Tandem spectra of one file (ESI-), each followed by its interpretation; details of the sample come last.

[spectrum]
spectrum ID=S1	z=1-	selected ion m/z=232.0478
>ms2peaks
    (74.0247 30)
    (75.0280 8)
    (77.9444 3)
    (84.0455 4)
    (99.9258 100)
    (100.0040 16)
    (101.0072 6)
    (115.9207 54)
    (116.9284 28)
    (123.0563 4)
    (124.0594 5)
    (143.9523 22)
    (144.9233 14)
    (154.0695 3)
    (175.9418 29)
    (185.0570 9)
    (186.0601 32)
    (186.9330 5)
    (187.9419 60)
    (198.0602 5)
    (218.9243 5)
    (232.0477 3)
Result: The ion is C8H11N2O4S-. What was isolated is the M+1 isotope of that ion. The spectrum may be mixed. It comes off at 6.5 min. CE 57.

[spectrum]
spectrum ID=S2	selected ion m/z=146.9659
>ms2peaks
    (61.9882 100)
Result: Reads as inorganic or metal-containing ion. This scan alone may not settle the call. Estimated probability 0.78. It comes off at 2.3 min. CE 57.

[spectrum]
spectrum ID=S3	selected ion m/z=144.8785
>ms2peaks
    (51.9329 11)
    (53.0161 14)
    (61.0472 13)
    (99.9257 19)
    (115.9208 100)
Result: Reads as inorganic or metal-containing ion. Estimated probability 0.65. The spectrum may be mixed. It comes off at 6.9 min. CE 57.

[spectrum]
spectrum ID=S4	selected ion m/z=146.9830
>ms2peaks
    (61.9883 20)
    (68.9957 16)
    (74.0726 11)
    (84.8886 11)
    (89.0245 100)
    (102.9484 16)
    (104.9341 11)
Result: Unassigned. It comes off at 3.6 min. CE 57.

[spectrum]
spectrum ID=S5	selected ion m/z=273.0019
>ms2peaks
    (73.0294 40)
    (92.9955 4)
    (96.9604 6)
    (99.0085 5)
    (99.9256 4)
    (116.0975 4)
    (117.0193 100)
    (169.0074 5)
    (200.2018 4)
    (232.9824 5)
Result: Candidate ion formulas, none certain: C6H10O10P- (55% of fragment height). If C6H10O10P-: fragments: 117.0193 C4H5O4-, 99.0085 C4H3O3-, 73.0294 C3H5O2-. It comes off at 3.9 min. CE 57.

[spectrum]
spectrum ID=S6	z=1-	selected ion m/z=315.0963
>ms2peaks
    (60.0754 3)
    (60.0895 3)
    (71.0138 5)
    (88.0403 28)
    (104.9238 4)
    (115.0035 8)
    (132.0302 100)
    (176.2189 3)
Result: Candidate ion formulas, none certain: C9H20N2O8P- (73% of fragment height). If C9H20N2O8P-: peaks explained: 132.0302 C4H6NO4-, 115.0035 C4H3O4-, 88.0403 C3H6NO2-, 71.0138 C3H3O2-. It comes off at 9.2 min. CE 57.

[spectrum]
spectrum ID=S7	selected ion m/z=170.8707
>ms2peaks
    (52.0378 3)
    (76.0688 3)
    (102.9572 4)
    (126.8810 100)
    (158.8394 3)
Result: Reads as inorganic or metal-containing ion. Estimated probability 0.65. It comes off at 8.2 min. CE 57.

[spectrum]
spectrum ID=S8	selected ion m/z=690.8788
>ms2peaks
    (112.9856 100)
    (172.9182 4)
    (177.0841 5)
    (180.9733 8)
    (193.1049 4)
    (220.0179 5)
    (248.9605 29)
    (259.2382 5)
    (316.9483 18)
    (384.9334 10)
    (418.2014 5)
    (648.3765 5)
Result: Reads as inorganic or metal-containing ion. Estimated probability 0.80. It comes off at 7.5 min. CE 57.

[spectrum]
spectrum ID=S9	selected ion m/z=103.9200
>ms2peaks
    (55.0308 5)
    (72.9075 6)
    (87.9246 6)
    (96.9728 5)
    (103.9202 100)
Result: Reads as inorganic or metal-containing ion. Estimated probability 0.65. It comes off at 1.9 min. CE 57.

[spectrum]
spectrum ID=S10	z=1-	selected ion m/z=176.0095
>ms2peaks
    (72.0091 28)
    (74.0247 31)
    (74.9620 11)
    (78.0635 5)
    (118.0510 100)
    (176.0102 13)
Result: No annotation. It comes off at 8.3 min. CE 57.

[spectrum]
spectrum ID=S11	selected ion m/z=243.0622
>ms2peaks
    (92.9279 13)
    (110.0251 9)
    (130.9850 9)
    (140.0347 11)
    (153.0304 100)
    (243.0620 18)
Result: Likely Pseudouridine, O=c1[nH]cc(C2OC(CO)C(O)C2O)c(=O)[nH]1 (C9H12N2O6, [M-H]-). Class: Nucleoside and nucleotide analogues. This scan alone may not settle the call. Estimated probability 0.88. It comes off at 7.0 min. CE 57.
Structure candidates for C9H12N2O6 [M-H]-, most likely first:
  Pseudouridine, O=c1[nH]cc(C2OC(CO)C(O)C2O)c(=O)[nH]1, p=88%
  something else, p=12%
Annotated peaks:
  110.0251: C5H4NO2-
  140.0347: C6H6NO3-
  153.0304: C6H5N2O3- (loss of C3H6O3)
  243.0620: C9H11N2O6- (precursor)

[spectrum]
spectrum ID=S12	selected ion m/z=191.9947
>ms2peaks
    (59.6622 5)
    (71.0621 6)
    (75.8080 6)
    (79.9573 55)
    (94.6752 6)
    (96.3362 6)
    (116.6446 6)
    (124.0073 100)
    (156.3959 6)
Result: Likely formula C2H7NO3S ([M-H+HCOONa]-, ion C3H7NNaO5S-). Another ion of the same compound would help confirm this. Estimated probability 0.83. It comes off at 7.9 min. CE 57.
Annotated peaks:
  124.0073: C2H6NO3S- (loss of CHNaO2)

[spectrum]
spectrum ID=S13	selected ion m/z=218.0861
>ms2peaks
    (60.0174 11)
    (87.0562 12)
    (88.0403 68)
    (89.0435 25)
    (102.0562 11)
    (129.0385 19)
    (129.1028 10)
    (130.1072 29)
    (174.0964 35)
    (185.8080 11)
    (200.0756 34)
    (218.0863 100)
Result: The ion is C8H13N2O5-. What was isolated is the M+1 isotope of that ion. It comes off at 8.9 min. CE 57.

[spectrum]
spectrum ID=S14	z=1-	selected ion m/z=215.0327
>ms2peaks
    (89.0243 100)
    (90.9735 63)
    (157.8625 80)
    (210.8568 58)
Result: Ion formula probably C5H12O7P-. It comes off at 7.4 min. CE 57.

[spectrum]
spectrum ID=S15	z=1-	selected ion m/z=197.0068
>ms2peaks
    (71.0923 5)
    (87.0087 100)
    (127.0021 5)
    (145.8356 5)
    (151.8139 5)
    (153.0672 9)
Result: No confident match or formula. It comes off at 5.2 min. CE 57.

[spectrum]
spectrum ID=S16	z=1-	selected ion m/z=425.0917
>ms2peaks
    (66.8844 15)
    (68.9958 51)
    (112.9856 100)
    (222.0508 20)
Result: Ion formula probably C13H22NaO14-. Another ion of the same compound would help confirm this. Estimated probability 0.63. It comes off at 8.1 min. CE 57.
Annotated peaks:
  68.9958: CH2NaO2-
  112.9856: C2H2NaO4-

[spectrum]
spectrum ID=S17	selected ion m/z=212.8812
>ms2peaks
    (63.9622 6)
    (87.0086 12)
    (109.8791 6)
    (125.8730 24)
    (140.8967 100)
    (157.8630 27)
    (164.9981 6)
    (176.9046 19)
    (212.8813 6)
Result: Reads as inorganic or metal-containing ion. Estimated probability 0.80. It comes off at 5.1 min. CE 57.

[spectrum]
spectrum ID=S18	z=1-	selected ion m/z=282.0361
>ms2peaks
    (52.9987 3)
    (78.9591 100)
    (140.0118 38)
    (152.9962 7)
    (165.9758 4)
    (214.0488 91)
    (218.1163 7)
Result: Likely glycerol-3-phosphoethanolamine, NCCOP(=O)(O)OCC(O)CO (C5H14NO6P, [M-H+HCOONa]-). Class: Glycerophospholipids. Another ion of the same compound would help confirm this. Estimated probability 0.70. It comes off at 8.9 min. CE 57.
Annotated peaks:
  78.9591: O3P- metaphosphate
  140.0118: C2H7NO4P- phosphoethanolamine
  152.9962: C3H6O5P- glycerophosphate minus water
  214.0488: C5H13NO6P- (loss of CHNaO2)

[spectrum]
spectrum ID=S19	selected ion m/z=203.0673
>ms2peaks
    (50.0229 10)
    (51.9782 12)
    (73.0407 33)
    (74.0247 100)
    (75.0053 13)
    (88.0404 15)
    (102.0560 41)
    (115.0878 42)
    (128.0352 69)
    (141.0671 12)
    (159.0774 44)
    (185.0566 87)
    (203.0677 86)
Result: [M-H]- of C7H12N2O5; probably glycyl-glutamate, NCC(=O)NC(CCC(=O)O)C(=O)O or a near isomer. Class: Carboxylic acids and derivatives. Estimated probability 0.77. It comes off at 9.1 min. CE 57.
Structure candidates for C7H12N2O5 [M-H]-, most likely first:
  glycyl-glutamate, NCC(=O)NC(CCC(=O)O)C(=O)O, p=77%
  something else, p=23%
Annotated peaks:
  73.0407: C2H5N2O-
  74.0247: C2H4NO2-
  88.0404: C3H6NO2-
  102.0560: C4H8NO2-
  115.0878: C5H11N2O- (loss of C2O4)
  128.0352: C5H6NO3- (loss of C2H5NO2)
  141.0671: C6H9N2O2- (loss of CH2O3)
  159.0774: C6H11N2O3- (loss of CO2)
  185.0566: C7H9N2O4- (loss of H2O)
  203.0677: C7H11N2O5- (precursor)

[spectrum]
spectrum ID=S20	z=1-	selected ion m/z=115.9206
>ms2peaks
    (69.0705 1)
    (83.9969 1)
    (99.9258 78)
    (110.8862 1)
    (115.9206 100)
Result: Reads as inorganic or metal-containing ion. Estimated probability 0.65. It comes off at 6.8 min. CE 57.

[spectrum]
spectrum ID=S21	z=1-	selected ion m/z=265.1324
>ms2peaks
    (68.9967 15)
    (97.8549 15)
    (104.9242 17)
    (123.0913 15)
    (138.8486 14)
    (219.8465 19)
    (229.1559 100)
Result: Ion formula probably C11H22ClN2O3-. Estimated probability 0.50. It comes off at 6.5 min. CE 57.
Annotated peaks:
  229.1559: C11H21N2O3- (loss of HCl)

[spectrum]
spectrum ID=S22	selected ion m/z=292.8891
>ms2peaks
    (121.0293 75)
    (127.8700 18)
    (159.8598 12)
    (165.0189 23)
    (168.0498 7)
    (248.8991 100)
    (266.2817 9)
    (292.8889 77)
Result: Losses from the precursor: CO2 to 248.8991. It comes off at 6.4 min. CE 57.

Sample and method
Species: Homo sapiens
Acquired on: Thermo Q Exactive HF hybrid Orbitrap
Study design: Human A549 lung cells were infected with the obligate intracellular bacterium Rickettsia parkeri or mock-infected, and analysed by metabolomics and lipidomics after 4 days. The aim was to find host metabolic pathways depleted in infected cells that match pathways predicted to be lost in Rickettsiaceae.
Material: A549 cells
Time: 4 days
Strain: A549
Treatment: mock infection (DMEM only)
Sample: genotype: Human
Study: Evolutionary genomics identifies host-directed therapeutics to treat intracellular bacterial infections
